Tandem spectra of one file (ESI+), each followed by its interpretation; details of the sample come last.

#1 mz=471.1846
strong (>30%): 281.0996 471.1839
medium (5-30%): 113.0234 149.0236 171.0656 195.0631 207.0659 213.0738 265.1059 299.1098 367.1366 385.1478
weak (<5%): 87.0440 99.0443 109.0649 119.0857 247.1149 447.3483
[M+Na]+ of C20H32O11, probably CC(O)CC(=O)OC(C)CC(=O)OC(C)CC(=O)OC(C)CC(=O)OC(C)CC(=O)O. Class: Carboxylic acids and derivatives. Estimated probability 0.71. Eluted at 7.2 min.
Fragment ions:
  m/z 87.0440 C4H7O2+
  m/z 99.0443 C5H7O2+
  m/z 109.0649 C7H9O+
  m/z 113.0234 C5H5O3+
  m/z 119.0857 C9H11+
  m/z 149.0236 C8H5O3+
  m/z 171.0656 C8H11O4+
  m/z 195.0631 C8H12NaO4+
  m/z 207.0659 C11H11O4+
  m/z 213.0738 C8H14NaO5+
  m/z 247.1149 C9H20NaO6+
  m/z 265.1059 C12H18NaO5+
  m/z 281.0996 C12H18NaO6+
  m/z 299.1098 C12H20NaO7+
  m/z 367.1366 C16H24NaO8+
  m/z 385.1478 C16H26NaO9+ loss of C4H6O2
  m/z 471.1839 C20H32NaO11+ (precursor)
Structure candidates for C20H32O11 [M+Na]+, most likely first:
  CC(O)CC(=O)OC(C)CC(=O)OC(C)CC(=O)OC(C)CC(=O)OC(C)CC(=O)O, p=71%
  other, p=29%

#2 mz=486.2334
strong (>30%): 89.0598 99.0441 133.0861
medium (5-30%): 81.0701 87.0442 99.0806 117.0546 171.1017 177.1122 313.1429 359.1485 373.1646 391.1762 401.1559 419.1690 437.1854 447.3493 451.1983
Likely formula C23H32O10 ([M+NH4]+, ion C23H36NO10+). Estimated probability 0.85. Eluted at 7.3 min.
Fragment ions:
  m/z 81.0701 C6H9+
  m/z 87.0442 C4H7O2+
  m/z 89.0598 C4H9O2+
  m/z 99.0441 C5H7O2+
  m/z 99.0806 C6H11O+
  m/z 117.0546 C5H9O3+
  m/z 133.0861 C6H13O3+
  m/z 171.1017 C9H15O3+
  m/z 177.1122 C8H17O4+
  m/z 359.1485 C20H23O6+
  m/z 373.1646 C21H25O6+
  m/z 391.1762 C21H27O7+ loss of C2H9NO3

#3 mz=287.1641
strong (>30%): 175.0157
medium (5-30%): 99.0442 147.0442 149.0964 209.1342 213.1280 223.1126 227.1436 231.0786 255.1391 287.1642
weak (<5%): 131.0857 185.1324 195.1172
Ion formula probably C18H23O3+. Some main peaks are unassigned, so the spectrum may be mixed. Eluted at 7.6 min.

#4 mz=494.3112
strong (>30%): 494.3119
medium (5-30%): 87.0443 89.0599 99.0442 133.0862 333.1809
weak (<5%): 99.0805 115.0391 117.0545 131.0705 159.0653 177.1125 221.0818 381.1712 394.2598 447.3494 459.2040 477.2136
Ion formula probably C27H44NO7+. This scan alone may not settle the call. Estimated probability 0.81. Eluted at 7.3 min.
Fragment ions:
  m/z 87.0443 C4H7O2+
  m/z 99.0442 C5H7O2+
  m/z 99.0805 C6H11O+
  m/z 115.0391 C5H7O3+
  m/z 117.0545 C5H9O3+
  m/z 131.0705 C6H11O3+
  m/z 159.0653 C7H11O4+
  m/z 221.0818 C12H13O4+
  m/z 394.2598 C22H36NO5+
  m/z 494.3119 C27H44NO7+ (precursor)

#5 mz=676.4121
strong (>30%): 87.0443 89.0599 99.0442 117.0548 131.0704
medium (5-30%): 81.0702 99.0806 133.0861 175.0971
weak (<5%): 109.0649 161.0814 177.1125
Ion formula probably C30H62NO15+. This spectrum alone may not be enough to confirm it. Estimated probability 0.58. Eluted at 7.6 min.
Fragment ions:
  m/z 81.0702 C6H9+
  m/z 87.0443 C4H7O2+
  m/z 89.0599 C4H9O2+
  m/z 99.0442 C5H7O2+
  m/z 99.0806 C6H11O+
  m/z 109.0649 C7H9O+
  m/z 117.0548 C5H9O3+
  m/z 131.0704 C6H11O3+
  m/z 133.0861 C6H13O3+
  m/z 161.0814 C7H13O4+
  m/z 175.0971 C8H15O4+
  m/z 177.1125 C8H17O4+

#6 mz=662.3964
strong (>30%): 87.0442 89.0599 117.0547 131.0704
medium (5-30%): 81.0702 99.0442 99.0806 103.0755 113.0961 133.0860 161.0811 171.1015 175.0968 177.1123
Likely formula C29H56O15 ([M+NH4]+, ion C29H60NO15+). This scan alone may not settle the call. Estimated probability 0.89. Eluted at 7.3 min.
Fragment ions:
  m/z 81.0702 C6H9+
  m/z 87.0442 C4H7O2+
  m/z 89.0599 C4H9O2+
  m/z 99.0442 C5H7O2+
  m/z 99.0806 C6H11O+
  m/z 103.0755 C5H11O2+
  m/z 113.0961 C7H13O+
  m/z 117.0547 C5H9O3+
  m/z 131.0704 C6H11O3+
  m/z 133.0860 C6H13O3+
  m/z 161.0811 C7H13O4+
  m/z 171.1015 C9H15O3+
  m/z 175.0968 C8H15O4+
  m/z 177.1123 C8H17O4+
Structure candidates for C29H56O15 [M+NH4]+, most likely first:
  C=COCCOCCOCCOCCOCCOCCOCCOCCOCCOCCOCCOCCOCC(=O)OC, p=33%
  C=COCCOCCOCCOCCOCCOCCOCCOCCOCCOCCOCCOCCOCCC(=O)O, p=11%
  other, p=56%

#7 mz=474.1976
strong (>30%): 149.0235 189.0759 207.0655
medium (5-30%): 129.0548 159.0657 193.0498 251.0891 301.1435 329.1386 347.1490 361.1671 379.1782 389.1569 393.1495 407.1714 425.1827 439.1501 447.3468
Ion formula probably C21H32NO11+. Estimated probability 0.72. Eluted at 7.4 min.
Fragment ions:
  m/z 129.0548 C6H9O3+
  m/z 149.0235 C8H5O3+
  m/z 159.0657 C7H11O4+
  m/z 189.0759 C8H13O5+
  m/z 193.0498 C10H9O4+
  m/z 207.0655 C11H11O4+
  m/z 301.1435 C18H21O4+
  m/z 329.1386 C19H21O5+
  m/z 347.1490 C19H23O6+

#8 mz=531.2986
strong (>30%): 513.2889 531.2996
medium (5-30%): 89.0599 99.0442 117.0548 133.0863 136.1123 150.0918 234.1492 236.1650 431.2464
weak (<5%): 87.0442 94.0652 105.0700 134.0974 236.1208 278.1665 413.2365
Mass differences fit H2O to 513.2889. Small ions: 150.0918 C9H12NO+, 136.1123 C9H14N+, 133.0863 C6H13O3+, 117.0548 C5H9O3+, 105.0700 C8H9+, 99.0442 C5H7O2+, 94.0652 C6H8N+, 89.0599 C4H9O2+, 87.0442 C4H7O2+. Eluted at 7.3 min.

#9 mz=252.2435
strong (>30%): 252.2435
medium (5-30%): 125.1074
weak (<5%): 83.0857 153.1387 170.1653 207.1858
[M+H]+ of C15H29N3; best candidate, uncertain: 2,3-dicyclohexyl-1,1-dimethylguanidine, CN(C)C(=NC1CCCCC1)NC1CCCCC1. Class: Organonitrogen compounds. Estimated probability 0.51. Eluted at 7.5 min.
Fragment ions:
  m/z 83.0857 C6H11+
  m/z 125.1074 C7H13N2+
  m/z 153.1387 C9H17N2+ loss of C6H13N
  m/z 170.1653 C9H20N3+ loss of C6H10
  m/z 207.1858 C13H23N2+ loss of C2H7N
  m/z 252.2435 C15H30N3+ (precursor)
Structure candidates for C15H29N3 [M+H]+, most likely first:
  2,3-dicyclohexyl-1,1-dimethylguanidine, CN(C)C(=NC1CCCCC1)NC1CCCCC1, p=51%
  other, p=49%

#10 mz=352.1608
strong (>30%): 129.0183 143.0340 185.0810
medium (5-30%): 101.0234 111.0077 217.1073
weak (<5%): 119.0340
Tentatively CCCCOC(=O)COC(=O)CC(O)(CC(=O)OC)C(=O)OC or a related isomer (C14H22O9, [M+NH4]+). Class: Carboxylic acids and derivatives. Estimated probability 0.53. Eluted at 7.6 min.
Fragment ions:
  m/z 101.0234 C4H5O3+
  m/z 111.0077 C5H3O3+
  m/z 119.0340 C4H7O4+
  m/z 129.0183 C5H5O4+
  m/z 143.0340 C6H7O4+
  m/z 185.0810 C9H13O4+
  m/z 217.1073 C10H17O5+

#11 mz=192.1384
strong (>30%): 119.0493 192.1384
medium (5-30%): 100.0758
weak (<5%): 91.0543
[M+H]+ of C12H17NO; best candidate, uncertain: DEET, CCN(CC)C(=O)c1cccc(C)c1. Class: Benzene and substituted derivatives. Estimated probability 0.52. Eluted at 7.4 min.
Fragment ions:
  m/z 91.0543 C7H7+
  m/z 100.0758 C5H10NO+ loss of C7H8
  m/z 119.0493 C8H7O+ loss of C4H11N
  m/z 192.1384 C12H18NO+ (precursor)
Structure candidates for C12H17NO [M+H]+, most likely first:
  DEET, CCN(CC)C(=O)c1cccc(C)c1, p=52%
  other, p=48%

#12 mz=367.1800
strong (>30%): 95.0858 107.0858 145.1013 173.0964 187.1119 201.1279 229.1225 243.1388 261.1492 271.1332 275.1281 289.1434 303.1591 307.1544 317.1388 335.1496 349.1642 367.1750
Probably not a sample metabolite as such: calcium adduct ion, CaC18H31O5+. Estimated probability 0.52. Eluted at 7.2 min.

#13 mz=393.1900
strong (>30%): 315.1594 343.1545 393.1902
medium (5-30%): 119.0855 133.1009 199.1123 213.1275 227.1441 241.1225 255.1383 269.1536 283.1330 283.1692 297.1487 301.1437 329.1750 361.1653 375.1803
Likely formula C21H28O7 ([M+H]+, ion C21H29O7+). Estimated probability 0.87. Eluted at 7.4 min.
Fragment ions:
  m/z 119.0855 C9H11+
  m/z 133.1009 C10H13+
  m/z 199.1123 C14H15O+
  m/z 213.1275 C15H17O+
  m/z 227.1441 C16H19O+
  m/z 241.1225 C16H17O2+
  m/z 255.1383 C17H19O2+
  m/z 269.1536 C18H21O2+
  m/z 283.1330 C18H19O3+
  m/z 283.1692 C19H23O2+
  m/z 297.1487 C19H21O3+ loss of C2H8O4
  m/z 301.1437 C18H21O4+ loss of C3H8O3
  m/z 315.1594 C19H23O4+ loss of C2H6O3
  m/z 329.1750 C20H25O4+ loss of CH2O2 + H2O
  m/z 343.1545 C20H23O5+ loss of CH6O2
  m/z 361.1653 C20H25O6+ loss of CH4O
  m/z 375.1803 C21H27O6+ loss of H2O
  m/z 393.1902 C21H29O7+ (precursor)

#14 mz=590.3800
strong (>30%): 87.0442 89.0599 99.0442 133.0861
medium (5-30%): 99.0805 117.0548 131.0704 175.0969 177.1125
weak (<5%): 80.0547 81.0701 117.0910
Small ions: 133.0861 C6H13O3+, 131.0704 C6H11O3+, 117.0548 C5H9O3+, 99.0805 C6H11O+, 99.0442 C5H7O2+, 89.0599 C4H9O2+, 87.0442 C4H7O2+. Eluted at 7.2 min.

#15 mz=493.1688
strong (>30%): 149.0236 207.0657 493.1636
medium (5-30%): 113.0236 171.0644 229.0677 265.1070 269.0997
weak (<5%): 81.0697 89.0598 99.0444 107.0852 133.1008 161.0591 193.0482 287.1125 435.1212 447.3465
Small ions: 113.0236 C5H5O3+, 107.0852 C8H11+, 99.0444 C5H7O2+, 89.0598 C4H9O2+, 81.0697 C6H9+. Eluted at 7.2 min.

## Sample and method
Source given for the study: environmental samples
Acquired on: Q Exactive
Sample metadata: material: reef seawater dissolved organic matter (PPL extract); setting: coral reef, Moorea; extract: solid-phase extraction (PPL)
Title: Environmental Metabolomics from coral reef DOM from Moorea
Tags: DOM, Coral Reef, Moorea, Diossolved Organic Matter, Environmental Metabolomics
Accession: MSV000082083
